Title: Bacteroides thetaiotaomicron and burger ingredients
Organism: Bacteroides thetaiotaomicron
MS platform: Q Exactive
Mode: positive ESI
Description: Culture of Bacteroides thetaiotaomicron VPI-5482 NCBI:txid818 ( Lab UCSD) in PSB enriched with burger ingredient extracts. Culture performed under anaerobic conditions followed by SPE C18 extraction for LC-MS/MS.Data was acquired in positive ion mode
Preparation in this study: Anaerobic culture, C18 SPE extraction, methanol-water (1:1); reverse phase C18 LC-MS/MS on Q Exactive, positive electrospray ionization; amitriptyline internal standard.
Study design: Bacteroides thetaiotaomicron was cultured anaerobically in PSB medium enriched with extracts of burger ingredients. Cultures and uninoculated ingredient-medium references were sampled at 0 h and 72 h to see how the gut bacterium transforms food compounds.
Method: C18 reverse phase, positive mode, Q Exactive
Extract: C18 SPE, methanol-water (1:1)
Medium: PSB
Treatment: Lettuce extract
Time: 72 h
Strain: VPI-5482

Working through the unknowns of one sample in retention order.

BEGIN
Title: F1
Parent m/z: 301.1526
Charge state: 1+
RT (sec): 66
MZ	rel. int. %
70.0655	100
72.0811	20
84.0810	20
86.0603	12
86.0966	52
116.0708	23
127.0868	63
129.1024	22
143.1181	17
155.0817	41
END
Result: Ion formula probably C15H22N2NaO3+. Another ion of the same compound would help confirm this.
Peak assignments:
- m/z 70.0655 C4H8N+
- m/z 72.0811 C4H10N+
- m/z 84.0810 C5H10N+
- m/z 86.0603 C4H8NO+
- m/z 86.0966 C5H12N+
- m/z 116.0708 C5H10NO2+
- m/z 127.0868 C6H11N2O+
- m/z 129.1024 C6H13N2O+
- m/z 143.1181 C7H15N2O+
- m/z 155.0817 C7H11N2O2+

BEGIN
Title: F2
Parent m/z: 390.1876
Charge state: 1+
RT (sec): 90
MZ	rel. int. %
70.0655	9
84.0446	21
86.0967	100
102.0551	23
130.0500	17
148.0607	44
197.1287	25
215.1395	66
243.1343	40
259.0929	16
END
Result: Tentatively Leu-Glu-Glu, CC(C)CC(N)C(=O)NC(CCC(=O)O)C(=O)NC(CCC(=O)O)C(=O)O or a related isomer (C16H27N3O8, [M+H]+). Likely class: Polypeptides.
Possible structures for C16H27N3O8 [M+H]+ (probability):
- 40% Leu-Glu-Glu, CC(C)CC(N)C(=O)NC(CCC(=O)O)C(=O)NC(CCC(=O)O)C(=O)O
- 6% Ile-Glu-Glu, CCC(C)C(N)C(=O)NC(CCC(=O)O)C(=O)NC(CCC(=O)O)C(=O)O
- 54% none of these
Peak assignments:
- m/z 70.0655 C4H8N+
- m/z 84.0446 C4H6NO+
- m/z 86.0967 C5H12N+
- m/z 102.0551 C4H8NO2+
- m/z 130.0500 C5H8NO3+
- m/z 148.0607 C5H10NO4+
- m/z 197.1287 C10H17N2O2+
- m/z 215.1395 C10H19N2O3+
- m/z 243.1343 C11H19N2O4+
- m/z 259.0929 C10H15N2O6+

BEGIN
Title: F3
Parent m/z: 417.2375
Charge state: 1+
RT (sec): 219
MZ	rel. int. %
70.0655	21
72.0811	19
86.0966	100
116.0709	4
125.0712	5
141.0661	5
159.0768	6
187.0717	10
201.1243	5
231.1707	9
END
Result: By mass alone: 159.0768 C6H11N2O3+, 141.0661 C6H9N2O2+, 125.0712 C6H9N2O+, 86.0966 C5H12N+, 72.0811 C4H10N+, 70.0655 C4H8N+. Often a marker: 86.0966 (leucine or isoleucine immonium), 70.0655 (proline immonium); isomers are possible. Formula: undetermined. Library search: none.

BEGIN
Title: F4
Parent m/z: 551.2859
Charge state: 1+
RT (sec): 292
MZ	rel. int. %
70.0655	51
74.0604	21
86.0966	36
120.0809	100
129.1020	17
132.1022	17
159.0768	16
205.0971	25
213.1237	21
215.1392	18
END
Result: By mass alone: 159.0768 C6H11N2O3+, 132.1022 C6H14NO2+, 129.1020 C6H13N2O+, 120.0809 C8H10N+, 86.0966 C5H12N+, 74.0604 C3H8NO+, 70.0655 C4H8N+. Often a marker: 120.0809 (phenylalanine immonium), 86.0966 (leucine or isoleucine immonium), 70.0655 (proline immonium); isomers are possible. Formula: undetermined. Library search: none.

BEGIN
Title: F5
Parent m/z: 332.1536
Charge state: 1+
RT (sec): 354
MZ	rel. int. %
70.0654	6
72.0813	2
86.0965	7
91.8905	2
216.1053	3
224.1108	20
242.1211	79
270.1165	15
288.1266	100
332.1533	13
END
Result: Ion formula probably C15H26NO5S+. Another ion of the same compound would help confirm this.
Peak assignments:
- m/z 70.0654 C4H8N+
- m/z 86.0965 C5H12N+
- m/z 224.1108 C12H18NOS+
- m/z 242.1211 C12H20NO2S+ (loss of C3H6O3)
- m/z 270.1165 C13H20NO3S+ (loss of C2H6O2)
- m/z 288.1266 C13H22NO4S+ (loss of C2H4O)
- m/z 332.1533 C15H26NO5S+ (precursor)

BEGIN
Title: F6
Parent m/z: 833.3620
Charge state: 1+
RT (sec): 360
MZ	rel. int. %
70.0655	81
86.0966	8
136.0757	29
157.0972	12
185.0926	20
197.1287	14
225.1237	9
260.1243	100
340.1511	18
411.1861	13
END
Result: By mass alone: 157.0972 C7H13N2O2+, 136.0757 C8H10NO+, 86.0966 C5H12N+, 70.0655 C4H8N+. Often a marker: 136.0757 (tyrosine immonium), 70.0655 (proline immonium); isomers are possible. Formula: undetermined. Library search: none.

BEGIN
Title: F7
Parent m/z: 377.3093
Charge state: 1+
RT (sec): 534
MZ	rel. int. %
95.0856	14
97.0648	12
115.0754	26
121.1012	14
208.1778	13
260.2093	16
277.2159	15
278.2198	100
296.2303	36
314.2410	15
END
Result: The ion is C20H42NO5+. What was isolated is the M+1 isotope of that ion.

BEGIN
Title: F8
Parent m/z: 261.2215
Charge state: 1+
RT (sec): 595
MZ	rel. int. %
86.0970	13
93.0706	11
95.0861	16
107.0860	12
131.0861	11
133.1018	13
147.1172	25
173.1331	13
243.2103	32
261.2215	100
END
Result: Mass differences fit H2O to 243.2103. By mass alone: 173.1331 C13H17+, 147.1172 C11H15+, 133.1018 C10H13+, 131.0861 C10H11+, 107.0860 C8H11+, 95.0861 C7H11+. Formula: undetermined. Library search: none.

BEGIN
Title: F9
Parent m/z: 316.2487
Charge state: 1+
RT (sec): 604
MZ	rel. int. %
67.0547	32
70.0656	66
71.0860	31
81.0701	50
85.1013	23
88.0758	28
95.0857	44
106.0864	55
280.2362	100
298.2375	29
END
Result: Ion formula probably C17H34NO4+. This spectrum alone may not be enough to confirm it.
Peak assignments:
- m/z 67.0547 C5H7+
- m/z 70.0656 C4H8N+
- m/z 71.0860 C5H11+
- m/z 81.0701 C6H9+
- m/z 85.1013 C6H13+
- m/z 88.0758 C4H10NO+
- m/z 95.0857 C7H11+
- m/z 106.0864 C4H12NO2+
- m/z 298.2375 C17H32NO3+ (loss of H2O)

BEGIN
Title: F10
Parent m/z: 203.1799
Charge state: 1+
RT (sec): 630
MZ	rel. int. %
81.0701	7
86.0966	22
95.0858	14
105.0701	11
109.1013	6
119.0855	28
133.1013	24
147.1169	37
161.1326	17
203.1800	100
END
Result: Mass differences fit C3H6 to 161.1326, C4H8 to 147.1169. By mass alone: 161.1326 C12H17+, 147.1169 C11H15+, 133.1013 C10H13+, 119.0855 C9H11+, 109.1013 C8H13+, 105.0701 C8H9+, 95.0858 C7H11+, 81.0701 C6H9+. Formula: undetermined. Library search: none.

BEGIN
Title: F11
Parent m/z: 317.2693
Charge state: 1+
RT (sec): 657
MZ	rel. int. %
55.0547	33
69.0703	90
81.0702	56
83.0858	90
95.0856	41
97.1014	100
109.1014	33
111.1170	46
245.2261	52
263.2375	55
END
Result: Likely 9,10-Dihydroxystearic acid, CCCCCCCCC(O)C(O)CCCCCCCC(=O)O or a close isomer (C18H36O4, [M+H]+). Likely class: Fatty Acyls.
Peak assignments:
- m/z 55.0547 C4H7+
- m/z 69.0703 C5H9+
- m/z 81.0702 C6H9+
- m/z 83.0858 C6H11+
- m/z 95.0856 C7H11+
- m/z 97.1014 C7H13+
- m/z 109.1014 C8H13+
- m/z 111.1170 C8H15+
- m/z 245.2261 C18H29+ (loss of H8O4)
- m/z 263.2375 C18H31O+ (loss of 3 H2O)

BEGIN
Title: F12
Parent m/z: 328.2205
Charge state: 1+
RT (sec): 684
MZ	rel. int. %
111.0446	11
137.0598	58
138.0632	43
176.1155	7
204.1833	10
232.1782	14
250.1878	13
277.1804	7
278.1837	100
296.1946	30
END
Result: Ion formula probably C18H31O5+. What was isolated is the M+1 isotope of that ion.
